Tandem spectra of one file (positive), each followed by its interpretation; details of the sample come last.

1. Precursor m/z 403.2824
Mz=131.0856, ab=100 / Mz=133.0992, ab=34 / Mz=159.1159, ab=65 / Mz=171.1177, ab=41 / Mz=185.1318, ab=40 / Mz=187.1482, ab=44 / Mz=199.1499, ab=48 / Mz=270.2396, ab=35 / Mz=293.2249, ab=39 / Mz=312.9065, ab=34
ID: Tentative composition C23H40NaO4+. Another ion of the same compound would help confirm this. Eluted at 7.3 min.
Fragment ions: 131.0856: C10H11+; 171.1177: C13H15+; 187.1482: C14H19+; 199.1499: C15H19+

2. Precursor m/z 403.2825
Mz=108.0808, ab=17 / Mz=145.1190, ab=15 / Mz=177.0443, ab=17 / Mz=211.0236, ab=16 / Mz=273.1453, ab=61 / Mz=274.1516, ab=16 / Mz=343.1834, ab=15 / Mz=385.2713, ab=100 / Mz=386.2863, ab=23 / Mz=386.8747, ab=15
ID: Tentative composition C23H40NaO4+. A better scan would help confirm this. Eluted at 8.0 min.

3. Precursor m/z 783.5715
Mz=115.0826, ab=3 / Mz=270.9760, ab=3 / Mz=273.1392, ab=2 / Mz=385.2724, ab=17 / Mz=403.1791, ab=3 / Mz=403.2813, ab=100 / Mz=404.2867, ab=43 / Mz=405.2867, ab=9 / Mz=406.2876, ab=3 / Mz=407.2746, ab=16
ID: Tentative composition C46H80NaO8+. Eluted at 8.1 min.
Fragment ions: 405.2867: C21H41O7+

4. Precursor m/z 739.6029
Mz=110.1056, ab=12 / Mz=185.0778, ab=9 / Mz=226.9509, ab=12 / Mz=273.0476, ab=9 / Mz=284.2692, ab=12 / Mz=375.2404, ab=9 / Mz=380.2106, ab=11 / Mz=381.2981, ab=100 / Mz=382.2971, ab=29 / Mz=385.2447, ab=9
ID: Tentative composition C42H84NaO8+. A better scan would help confirm this. Eluted at 8.5 min.
Fragment ions: 185.0778: C7H14NaO4+; 375.2404: C19H35O7+

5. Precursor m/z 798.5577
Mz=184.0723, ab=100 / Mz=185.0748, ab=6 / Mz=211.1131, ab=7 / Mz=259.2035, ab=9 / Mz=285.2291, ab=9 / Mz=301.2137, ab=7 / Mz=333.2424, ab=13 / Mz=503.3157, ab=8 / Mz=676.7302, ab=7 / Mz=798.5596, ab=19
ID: Tentative composition C44H81NO9P+. Eluted at 8.6 min.
Fragment ions: 184.0723: C5H15NO4P+; 211.1131: C15H15O+; 259.2035: C18H27O+; 301.2137: C20H29O2+; 333.2424: C21H33O3+; 798.5596: precursor

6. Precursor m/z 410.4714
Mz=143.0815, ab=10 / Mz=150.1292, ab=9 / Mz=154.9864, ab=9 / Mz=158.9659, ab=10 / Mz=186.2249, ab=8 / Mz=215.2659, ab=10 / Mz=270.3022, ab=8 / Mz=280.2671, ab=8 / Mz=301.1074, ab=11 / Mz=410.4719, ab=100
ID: Tentative composition C28H60N+. A better scan would help confirm this. Eluted at 8.7 min.

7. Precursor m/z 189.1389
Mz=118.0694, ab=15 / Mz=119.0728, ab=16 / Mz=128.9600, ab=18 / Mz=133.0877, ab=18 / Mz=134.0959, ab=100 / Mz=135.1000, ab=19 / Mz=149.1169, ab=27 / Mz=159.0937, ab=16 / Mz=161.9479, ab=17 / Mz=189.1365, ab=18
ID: Tentative composition C12H17N2+. Some main peaks are unassigned, so the spectrum may be mixed. Eluted at 8.8 min.

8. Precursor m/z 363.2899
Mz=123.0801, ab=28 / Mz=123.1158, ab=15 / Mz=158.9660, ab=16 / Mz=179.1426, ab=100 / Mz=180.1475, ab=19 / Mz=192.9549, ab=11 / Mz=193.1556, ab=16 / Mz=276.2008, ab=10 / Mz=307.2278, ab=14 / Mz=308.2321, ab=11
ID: Tentative composition C23H39O3+. A better scan would help confirm this. Eluted at 9.0 min.
Fragment ions: 123.0801: C8H11O+; 123.1158: C9H15+; 179.1426: C12H19O+; 307.2278: C19H31O3+

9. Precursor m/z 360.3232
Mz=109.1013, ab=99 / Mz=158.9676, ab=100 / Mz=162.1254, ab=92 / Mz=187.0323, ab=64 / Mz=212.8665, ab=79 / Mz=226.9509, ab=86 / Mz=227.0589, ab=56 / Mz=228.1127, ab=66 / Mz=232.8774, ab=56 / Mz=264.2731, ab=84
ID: Ion formula C22H43NNaO+; adduct and structure open. Another ion of the same compound would help confirm this. Some main peaks are unassigned, so the spectrum may be mixed. Eluted at 9.2 min.

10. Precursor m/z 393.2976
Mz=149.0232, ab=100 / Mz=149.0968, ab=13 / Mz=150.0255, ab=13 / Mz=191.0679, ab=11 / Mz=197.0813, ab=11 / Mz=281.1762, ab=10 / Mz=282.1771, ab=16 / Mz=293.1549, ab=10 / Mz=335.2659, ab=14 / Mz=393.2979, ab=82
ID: Ion formula C22H42NaO4+; adduct and structure open. A better scan would help confirm this. Eluted at 9.2 min.

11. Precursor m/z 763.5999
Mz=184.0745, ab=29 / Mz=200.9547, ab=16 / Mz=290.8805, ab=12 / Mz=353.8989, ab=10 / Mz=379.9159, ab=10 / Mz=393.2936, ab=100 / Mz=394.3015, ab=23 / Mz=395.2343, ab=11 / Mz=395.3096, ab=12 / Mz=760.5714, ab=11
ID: Tentative composition C41H84N2O8P+. Eluted at 9.3 min.

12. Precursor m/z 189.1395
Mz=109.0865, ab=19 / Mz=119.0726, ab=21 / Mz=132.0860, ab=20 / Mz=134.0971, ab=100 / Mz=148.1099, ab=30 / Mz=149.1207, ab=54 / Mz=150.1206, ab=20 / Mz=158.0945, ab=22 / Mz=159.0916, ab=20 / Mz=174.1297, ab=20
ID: Ion formula C12H17N2+; adduct and structure open. A better scan would help confirm this. Some main peaks are unassigned, so the spectrum may be mixed. Eluted at 9.3 min.

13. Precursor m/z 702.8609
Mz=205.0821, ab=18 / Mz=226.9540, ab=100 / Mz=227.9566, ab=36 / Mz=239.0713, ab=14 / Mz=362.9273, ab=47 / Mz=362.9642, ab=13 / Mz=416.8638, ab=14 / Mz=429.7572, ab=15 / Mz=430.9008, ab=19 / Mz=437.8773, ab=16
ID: Likely salt cluster ion: C7H14O21P2Na9+. A better scan would help confirm this. Eluted at 9.8 min.

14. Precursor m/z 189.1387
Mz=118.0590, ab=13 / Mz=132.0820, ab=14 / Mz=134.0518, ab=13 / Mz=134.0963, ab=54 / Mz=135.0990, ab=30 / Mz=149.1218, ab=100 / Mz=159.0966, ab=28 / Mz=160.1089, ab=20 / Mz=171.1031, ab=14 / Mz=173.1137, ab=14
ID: Tentative composition C12H17N2+. A better scan would help confirm this. Some main peaks are unassigned, so the spectrum may be mixed. Eluted at 9.8 min.

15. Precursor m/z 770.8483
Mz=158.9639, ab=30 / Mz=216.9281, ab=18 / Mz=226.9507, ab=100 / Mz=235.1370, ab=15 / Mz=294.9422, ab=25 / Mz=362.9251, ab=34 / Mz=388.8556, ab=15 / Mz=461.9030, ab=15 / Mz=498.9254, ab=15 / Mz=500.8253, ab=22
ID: Likely salt cluster ion: C11H7O18F6Na10+. A better scan would help confirm this. Eluted at 9.9 min.

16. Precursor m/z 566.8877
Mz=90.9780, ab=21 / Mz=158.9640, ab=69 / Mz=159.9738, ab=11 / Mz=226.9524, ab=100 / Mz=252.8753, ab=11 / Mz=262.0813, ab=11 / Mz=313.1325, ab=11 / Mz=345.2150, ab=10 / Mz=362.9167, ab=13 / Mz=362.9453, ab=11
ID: Reads as inorganic or metal-containing ion. A better scan would help confirm this. Eluted at 10.2 min.

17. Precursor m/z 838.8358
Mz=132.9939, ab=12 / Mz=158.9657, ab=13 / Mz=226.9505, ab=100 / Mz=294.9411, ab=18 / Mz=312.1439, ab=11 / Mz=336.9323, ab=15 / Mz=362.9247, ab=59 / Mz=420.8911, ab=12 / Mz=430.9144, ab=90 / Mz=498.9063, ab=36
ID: Likely salt cluster ion: C9H8O17F12P2Na7+. A better scan would help confirm this. Eluted at 10.7 min.

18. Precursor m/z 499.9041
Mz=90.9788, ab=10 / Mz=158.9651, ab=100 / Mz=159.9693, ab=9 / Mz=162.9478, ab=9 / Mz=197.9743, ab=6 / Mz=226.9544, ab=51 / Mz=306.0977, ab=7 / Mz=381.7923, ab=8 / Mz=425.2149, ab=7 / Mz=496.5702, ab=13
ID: Reads as inorganic or metal-containing ion. Eluted at 10.8 min.

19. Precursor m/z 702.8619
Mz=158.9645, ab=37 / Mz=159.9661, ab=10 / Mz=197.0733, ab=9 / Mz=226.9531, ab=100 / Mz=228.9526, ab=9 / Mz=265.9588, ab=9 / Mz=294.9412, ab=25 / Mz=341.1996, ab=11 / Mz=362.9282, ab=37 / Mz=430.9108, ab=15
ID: Likely salt cluster ion: C7H14O21P2Na9+. A better scan would help confirm this. Eluted at 10.9 min.

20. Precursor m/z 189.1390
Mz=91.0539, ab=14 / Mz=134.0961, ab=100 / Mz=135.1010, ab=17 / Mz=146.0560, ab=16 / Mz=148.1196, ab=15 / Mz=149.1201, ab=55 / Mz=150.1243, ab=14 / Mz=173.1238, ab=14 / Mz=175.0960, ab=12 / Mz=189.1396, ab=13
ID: Tentative composition C12H17N2+. Eluted at 11.5 min.
Fragment ions: 91.0539: C7H7+; 134.0961: C9H12N+; 189.1396: precursor

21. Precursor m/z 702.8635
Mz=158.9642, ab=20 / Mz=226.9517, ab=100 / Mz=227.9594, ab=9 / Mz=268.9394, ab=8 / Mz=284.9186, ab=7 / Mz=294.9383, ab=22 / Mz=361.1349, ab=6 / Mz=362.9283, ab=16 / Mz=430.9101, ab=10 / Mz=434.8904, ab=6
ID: Likely salt cluster ion: C7H14O21P2Na9+. A better scan would help confirm this. Eluted at 11.5 min.

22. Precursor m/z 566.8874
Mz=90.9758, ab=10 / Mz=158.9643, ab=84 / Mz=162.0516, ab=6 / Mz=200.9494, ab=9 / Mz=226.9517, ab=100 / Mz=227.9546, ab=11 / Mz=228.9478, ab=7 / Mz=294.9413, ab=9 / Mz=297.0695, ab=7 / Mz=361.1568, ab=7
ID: Reads as inorganic or metal-containing ion. Eluted at 11.9 min.

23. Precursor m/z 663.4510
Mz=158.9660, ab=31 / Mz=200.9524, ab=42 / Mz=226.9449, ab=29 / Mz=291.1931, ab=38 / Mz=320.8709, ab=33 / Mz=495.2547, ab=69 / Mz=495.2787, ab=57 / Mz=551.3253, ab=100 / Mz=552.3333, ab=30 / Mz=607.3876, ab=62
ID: Ion formula C42H64O4P+; adduct and structure open. A better scan would help confirm this. Some main peaks are unassigned, so the spectrum may be mixed. Eluted at 11.9 min.

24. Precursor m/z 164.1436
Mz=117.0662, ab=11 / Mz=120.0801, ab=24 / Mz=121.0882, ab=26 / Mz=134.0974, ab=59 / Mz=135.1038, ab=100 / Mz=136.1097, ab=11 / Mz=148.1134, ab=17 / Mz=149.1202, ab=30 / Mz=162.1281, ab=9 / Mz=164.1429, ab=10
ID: Ion C11H18N+, likely [M+H]+ of C11H17N; structure open. Eluted at 12.0 min.
Fragment ions: 120.0801: C8H10N+; 134.0974: C9H12N+; 148.1134: C10H14N+; 164.1429: precursor

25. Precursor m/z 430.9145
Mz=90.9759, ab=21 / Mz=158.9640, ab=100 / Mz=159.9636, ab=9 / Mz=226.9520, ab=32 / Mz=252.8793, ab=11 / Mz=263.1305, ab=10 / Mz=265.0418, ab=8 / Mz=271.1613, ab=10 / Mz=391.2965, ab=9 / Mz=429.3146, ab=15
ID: Reads as inorganic or metal-containing ion. Eluted at 12.2 min.

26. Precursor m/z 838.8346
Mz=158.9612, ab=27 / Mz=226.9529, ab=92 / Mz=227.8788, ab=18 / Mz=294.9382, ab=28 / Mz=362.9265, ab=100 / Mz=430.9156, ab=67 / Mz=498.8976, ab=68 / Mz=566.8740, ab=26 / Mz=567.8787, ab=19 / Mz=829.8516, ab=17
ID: Likely salt cluster ion: C12H12O24Na13+. A better scan would help confirm this. Eluted at 12.4 min.

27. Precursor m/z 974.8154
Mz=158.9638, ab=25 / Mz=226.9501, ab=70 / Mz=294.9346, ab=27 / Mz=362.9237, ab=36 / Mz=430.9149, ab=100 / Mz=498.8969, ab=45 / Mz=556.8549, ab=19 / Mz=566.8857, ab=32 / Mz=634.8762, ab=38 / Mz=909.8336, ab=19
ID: Tentative composition C63H108NO6+. Some main peaks are unassigned, so the spectrum may be mixed. Eluted at 12.6 min.

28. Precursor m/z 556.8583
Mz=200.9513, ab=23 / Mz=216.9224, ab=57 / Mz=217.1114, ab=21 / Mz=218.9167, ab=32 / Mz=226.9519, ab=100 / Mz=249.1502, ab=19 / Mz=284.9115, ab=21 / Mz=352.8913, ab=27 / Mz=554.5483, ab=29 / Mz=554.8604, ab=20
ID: Reads as inorganic or metal-containing ion. A better scan would help confirm this. Eluted at 12.9 min.

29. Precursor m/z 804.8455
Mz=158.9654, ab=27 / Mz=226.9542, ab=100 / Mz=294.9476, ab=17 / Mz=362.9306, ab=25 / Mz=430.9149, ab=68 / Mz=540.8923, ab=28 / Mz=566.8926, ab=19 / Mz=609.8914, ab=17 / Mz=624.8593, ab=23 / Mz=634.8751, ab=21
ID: Likely salt cluster ion: C11H9O19F6Na9K+. A better scan would help confirm this. Eluted at 13.1 min.

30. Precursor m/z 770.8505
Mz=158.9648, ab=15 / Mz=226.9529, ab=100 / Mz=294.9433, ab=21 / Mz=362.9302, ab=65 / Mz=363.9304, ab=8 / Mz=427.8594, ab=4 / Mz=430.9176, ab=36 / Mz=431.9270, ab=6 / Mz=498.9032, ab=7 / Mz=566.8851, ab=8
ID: Likely salt cluster ion: C11H7O18F6Na10+. Eluted at 13.1 min.

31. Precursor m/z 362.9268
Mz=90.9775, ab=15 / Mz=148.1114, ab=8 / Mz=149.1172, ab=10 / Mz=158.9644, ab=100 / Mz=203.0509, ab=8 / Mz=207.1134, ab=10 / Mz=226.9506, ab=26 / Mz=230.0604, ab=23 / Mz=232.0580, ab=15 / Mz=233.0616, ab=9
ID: Reads as inorganic or metal-containing ion. A better scan would help confirm this. Eluted at 13.2 min.

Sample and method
Source: Acropora yongei
Instrument: maXis
Preparation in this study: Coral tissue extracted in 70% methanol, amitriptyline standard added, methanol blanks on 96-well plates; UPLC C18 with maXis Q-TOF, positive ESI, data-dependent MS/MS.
This injection: extract: 70% methanol; material: coral tissue extract; method: C18 UPLC, positive ESI, maXis Q-TOF
Title: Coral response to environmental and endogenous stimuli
Tags: coral, bleaching, growth, ontogeny
Accession: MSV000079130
